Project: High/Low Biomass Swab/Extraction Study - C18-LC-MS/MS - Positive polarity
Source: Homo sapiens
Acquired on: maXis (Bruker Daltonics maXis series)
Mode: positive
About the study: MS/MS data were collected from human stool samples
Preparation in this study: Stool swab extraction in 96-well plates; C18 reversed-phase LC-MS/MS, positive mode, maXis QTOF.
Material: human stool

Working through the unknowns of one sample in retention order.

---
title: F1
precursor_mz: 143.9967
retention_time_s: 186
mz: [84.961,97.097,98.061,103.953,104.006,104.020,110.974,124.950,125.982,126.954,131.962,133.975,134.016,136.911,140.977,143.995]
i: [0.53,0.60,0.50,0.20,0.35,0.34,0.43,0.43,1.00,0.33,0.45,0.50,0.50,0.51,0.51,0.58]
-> Likely inorganic or metal-containing ion. A better scan would help confirm this. (p = 0.72)

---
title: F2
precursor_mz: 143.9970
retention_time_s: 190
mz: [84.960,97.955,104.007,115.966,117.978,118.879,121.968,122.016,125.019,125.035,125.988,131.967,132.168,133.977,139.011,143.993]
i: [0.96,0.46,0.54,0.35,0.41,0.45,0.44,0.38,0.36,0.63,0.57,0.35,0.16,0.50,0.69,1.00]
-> Likely inorganic or metal-containing ion. A better scan would help confirm this. (p = 0.62)

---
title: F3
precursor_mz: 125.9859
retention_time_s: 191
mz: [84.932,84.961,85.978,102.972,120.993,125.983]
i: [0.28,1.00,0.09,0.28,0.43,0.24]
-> Likely inorganic or metal-containing ion. A better scan would help confirm this. (p = 0.52)

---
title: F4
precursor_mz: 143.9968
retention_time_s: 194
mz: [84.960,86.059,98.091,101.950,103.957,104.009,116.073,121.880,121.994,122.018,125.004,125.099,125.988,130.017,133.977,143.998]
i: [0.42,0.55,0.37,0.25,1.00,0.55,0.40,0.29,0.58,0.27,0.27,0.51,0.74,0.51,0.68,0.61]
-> Likely inorganic or metal-containing ion. A better scan would help confirm this. (p = 0.57)

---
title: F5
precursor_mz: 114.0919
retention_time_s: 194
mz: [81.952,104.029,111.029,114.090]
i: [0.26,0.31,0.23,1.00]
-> Best ion formula, uncertain: C6H12NO+. A better scan would help confirm this.

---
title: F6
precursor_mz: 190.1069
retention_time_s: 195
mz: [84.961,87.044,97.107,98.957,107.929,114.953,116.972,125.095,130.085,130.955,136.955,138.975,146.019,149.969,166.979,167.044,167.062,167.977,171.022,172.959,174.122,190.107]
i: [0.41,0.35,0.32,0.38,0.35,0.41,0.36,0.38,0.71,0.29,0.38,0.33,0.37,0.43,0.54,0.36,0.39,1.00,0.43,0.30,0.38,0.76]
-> Best ion formula, uncertain: C8H16NO4+. A better scan would help confirm this. Much of the strong signal is not assigned to this ion.

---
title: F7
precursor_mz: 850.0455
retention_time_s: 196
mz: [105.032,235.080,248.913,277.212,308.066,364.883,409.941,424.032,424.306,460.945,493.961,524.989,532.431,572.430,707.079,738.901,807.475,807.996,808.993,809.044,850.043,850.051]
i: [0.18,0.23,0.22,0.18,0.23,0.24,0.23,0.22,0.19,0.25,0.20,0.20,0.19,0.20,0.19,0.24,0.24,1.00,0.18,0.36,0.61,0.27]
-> Neutral losses: C3H6 to 807.996.

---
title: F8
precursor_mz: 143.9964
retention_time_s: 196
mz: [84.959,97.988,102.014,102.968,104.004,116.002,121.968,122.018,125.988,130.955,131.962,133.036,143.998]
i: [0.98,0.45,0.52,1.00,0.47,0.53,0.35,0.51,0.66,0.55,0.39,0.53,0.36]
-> Likely inorganic or metal-containing ion. A better scan would help confirm this. (p = 0.56)

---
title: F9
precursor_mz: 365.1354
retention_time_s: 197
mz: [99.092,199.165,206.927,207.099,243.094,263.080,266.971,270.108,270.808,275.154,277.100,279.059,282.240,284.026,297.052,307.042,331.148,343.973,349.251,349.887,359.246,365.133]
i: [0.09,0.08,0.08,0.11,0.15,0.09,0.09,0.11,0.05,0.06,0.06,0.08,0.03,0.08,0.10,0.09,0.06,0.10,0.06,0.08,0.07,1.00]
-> The ion is C20H22NaO5+. This ion alone may not settle the call.

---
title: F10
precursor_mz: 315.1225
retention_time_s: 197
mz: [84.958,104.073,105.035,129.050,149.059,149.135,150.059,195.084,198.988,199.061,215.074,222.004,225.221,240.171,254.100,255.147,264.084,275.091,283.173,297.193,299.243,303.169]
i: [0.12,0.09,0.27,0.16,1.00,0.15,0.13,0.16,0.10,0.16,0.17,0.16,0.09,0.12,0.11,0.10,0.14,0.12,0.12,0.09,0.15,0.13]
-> Tentatively Diethylene glycol dibenzoate, O=C(OCCOCCOC(=O)c1ccccc1)c1ccccc1 or a related isomer (C18H18O5, [M+H]+). Much of the strong signal is not assigned to this ion.

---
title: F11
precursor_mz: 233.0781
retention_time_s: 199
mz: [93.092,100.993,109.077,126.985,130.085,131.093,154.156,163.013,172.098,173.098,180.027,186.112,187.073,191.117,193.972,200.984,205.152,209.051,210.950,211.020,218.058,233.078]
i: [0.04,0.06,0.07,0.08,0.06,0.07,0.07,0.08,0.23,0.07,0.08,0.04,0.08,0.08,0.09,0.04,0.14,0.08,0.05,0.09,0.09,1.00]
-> Best ion formula, uncertain: C11H14NaO4+. This ion alone may not settle the call.

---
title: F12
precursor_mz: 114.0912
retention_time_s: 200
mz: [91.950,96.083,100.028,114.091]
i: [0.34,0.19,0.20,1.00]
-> Best ion formula, uncertain: C6H12NO+.

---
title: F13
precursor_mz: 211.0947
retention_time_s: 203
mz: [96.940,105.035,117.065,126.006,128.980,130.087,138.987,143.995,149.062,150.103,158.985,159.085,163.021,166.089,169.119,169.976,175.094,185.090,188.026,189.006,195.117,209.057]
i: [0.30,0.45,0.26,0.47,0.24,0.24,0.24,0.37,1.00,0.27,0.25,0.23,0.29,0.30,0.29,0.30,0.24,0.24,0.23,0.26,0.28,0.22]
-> The ion is C11H15O4+. A better scan would help confirm this. Much of the strong signal is not assigned to this ion.

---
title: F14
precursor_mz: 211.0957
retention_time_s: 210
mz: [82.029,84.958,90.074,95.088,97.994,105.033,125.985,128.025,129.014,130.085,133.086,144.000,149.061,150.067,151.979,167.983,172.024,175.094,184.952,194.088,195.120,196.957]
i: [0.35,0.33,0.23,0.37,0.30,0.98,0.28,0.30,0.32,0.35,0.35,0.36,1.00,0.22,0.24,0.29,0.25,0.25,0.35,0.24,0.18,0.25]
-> The ion is C11H15O4+. A better scan would help confirm this. Much of the strong signal is not assigned to this ion.

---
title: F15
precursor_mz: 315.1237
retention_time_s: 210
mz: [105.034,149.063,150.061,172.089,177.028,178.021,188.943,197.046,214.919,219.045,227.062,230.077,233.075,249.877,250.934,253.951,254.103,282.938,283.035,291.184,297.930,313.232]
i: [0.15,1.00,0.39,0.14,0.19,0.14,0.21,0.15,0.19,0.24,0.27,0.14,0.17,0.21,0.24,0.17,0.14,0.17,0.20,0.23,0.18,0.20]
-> Best ion formula, uncertain: C18H19O5+. Much of the strong signal is not assigned to this ion.
